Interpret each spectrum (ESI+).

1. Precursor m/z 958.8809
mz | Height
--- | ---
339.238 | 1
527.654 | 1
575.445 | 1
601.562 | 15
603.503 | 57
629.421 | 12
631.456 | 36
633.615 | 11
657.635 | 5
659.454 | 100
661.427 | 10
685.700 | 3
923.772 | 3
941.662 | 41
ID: Ion formula probably C61H116NO6+. Some main peaks are unassigned, so the spectrum may be mixed. It comes off at 1730 s.

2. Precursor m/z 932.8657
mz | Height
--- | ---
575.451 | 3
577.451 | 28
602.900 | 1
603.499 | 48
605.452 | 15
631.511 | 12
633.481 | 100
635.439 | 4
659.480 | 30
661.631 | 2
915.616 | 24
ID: Ion formula probably C59H114NO6+. Some main peaks are unassigned, so the spectrum may be mixed. It comes off at 1729 s.

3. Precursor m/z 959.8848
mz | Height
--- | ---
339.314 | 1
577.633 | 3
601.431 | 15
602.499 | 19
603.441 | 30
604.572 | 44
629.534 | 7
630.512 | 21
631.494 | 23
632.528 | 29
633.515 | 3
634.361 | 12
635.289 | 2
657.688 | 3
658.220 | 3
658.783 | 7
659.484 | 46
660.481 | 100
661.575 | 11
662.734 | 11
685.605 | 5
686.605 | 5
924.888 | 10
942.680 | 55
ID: Ion formula probably C61H116NO6+. What was isolated is the M+1 isotope of that ion. It comes off at 1735 s.

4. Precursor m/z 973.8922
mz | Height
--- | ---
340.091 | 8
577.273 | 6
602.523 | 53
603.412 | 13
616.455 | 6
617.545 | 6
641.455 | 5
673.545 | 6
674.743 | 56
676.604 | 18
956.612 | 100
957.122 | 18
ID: Ion formula probably C61H117N2O6+. This ion alone may not settle the call. Some main peaks are unassigned, so the spectrum may be mixed. It comes off at 1753 s.

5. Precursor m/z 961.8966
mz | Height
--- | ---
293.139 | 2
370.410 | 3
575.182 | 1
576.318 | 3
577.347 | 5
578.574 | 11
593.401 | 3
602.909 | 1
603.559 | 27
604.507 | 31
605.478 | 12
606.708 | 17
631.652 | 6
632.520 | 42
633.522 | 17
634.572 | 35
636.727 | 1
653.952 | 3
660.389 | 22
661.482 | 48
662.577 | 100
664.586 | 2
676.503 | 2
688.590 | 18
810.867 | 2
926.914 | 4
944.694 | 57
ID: Ion formula probably C61H118NO6+. What was isolated is the M+1 isotope of that ion. It comes off at 1778 s.

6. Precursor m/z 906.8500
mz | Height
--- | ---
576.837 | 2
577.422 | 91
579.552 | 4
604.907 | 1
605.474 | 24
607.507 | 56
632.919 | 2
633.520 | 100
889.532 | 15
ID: Ion formula probably C57H112NO6+. A better scan would help confirm this. Some main peaks are unassigned, so the spectrum may be mixed. It comes off at 1738 s.

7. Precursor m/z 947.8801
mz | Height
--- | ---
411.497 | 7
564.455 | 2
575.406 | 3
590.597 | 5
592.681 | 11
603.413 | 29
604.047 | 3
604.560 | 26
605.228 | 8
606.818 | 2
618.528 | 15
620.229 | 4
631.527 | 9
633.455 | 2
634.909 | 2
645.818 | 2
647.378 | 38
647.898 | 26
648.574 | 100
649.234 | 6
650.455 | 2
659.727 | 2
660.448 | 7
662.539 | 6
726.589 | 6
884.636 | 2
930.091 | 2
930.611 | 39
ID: Ion formula probably C60H116NO6+. What was isolated is the M+1 isotope of that ion. It comes off at 1763 s.

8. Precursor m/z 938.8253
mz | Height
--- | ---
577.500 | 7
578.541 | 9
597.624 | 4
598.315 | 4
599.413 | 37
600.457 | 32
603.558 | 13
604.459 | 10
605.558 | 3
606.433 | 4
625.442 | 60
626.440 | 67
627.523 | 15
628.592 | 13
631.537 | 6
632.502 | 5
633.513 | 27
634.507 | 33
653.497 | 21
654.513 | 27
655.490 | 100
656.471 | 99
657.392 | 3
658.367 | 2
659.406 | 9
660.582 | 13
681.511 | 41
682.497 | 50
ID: Ion formula probably C61H109O6+. What was isolated is the M+1 isotope of that ion. It comes off at 1720 s.

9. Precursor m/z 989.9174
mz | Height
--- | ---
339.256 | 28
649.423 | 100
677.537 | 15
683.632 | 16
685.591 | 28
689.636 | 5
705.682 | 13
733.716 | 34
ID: Ion formula probably C62H121N2O6+. This ion alone may not settle the call. Some main peaks are unassigned, so the spectrum may be mixed. It comes off at 1761 s.

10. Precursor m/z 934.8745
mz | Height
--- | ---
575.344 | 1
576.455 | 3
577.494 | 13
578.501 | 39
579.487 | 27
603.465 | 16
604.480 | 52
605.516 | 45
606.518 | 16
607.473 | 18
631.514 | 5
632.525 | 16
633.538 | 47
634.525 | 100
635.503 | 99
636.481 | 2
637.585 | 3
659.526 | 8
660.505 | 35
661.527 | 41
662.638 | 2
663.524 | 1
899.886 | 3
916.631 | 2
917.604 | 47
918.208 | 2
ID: Ion formula probably C59H116NO6+. A better scan would help confirm this. Some main peaks are unassigned, so the spectrum may be mixed. It comes off at 1718 s.

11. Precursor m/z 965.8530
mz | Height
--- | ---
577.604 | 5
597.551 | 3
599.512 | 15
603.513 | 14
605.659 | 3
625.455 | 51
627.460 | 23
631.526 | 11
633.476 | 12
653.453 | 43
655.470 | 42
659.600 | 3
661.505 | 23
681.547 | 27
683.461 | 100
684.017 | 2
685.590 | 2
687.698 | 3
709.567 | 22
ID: Ion formula probably C61H114NaO6+. This ion alone may not settle the call. Some main peaks are unassigned, so the spectrum may be mixed. It comes off at 1792 s.

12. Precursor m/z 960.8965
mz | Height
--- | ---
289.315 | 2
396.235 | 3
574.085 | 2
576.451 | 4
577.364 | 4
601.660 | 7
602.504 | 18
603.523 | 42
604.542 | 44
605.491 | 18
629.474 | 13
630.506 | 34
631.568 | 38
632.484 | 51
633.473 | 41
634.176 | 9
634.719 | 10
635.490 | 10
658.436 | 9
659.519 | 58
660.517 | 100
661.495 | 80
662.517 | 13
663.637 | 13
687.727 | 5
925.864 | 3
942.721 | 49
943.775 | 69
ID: Ion formula probably C61H118NO6+. Some main peaks are unassigned, so the spectrum may be mixed. It comes off at 1742 s.

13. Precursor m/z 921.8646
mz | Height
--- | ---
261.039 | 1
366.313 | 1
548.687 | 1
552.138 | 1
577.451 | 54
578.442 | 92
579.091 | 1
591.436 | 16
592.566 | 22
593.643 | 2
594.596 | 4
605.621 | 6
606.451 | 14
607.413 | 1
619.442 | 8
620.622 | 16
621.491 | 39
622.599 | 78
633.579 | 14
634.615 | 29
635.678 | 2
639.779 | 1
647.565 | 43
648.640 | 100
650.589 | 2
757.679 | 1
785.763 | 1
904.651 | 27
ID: Ion formula probably C58H114NO6+. What was isolated is the M+1 isotope of that ion. It comes off at 1740 s.

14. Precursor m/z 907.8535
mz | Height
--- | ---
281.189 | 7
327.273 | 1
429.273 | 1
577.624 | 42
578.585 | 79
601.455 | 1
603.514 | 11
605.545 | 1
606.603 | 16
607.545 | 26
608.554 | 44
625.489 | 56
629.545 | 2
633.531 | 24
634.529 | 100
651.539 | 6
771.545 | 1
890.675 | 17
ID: Ion formula probably C57H112NO6+. What was isolated is the M+1 isotope of that ion. It comes off at 1755 s.

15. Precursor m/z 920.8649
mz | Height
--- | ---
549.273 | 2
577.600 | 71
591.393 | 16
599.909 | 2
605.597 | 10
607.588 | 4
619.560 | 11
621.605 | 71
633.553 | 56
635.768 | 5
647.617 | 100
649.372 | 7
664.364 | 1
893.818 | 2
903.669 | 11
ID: Ion formula probably C58H114NO6+. It comes off at 1756 s.
Fragment ions: m/z 619.560 C40H75O4+

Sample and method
Sample origin: Mus musculus
Mass spectrometer: LTQ-FT Thermo Scientific
Treatment: fed high-fat diet
Material: hepatocyte lipid droplets
Method: TG positive mode LC-MS, LTQ ion trap
Genotype: wild type
Dataset: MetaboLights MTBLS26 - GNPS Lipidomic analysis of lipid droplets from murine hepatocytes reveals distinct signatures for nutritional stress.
Keywords: murine
MassIVE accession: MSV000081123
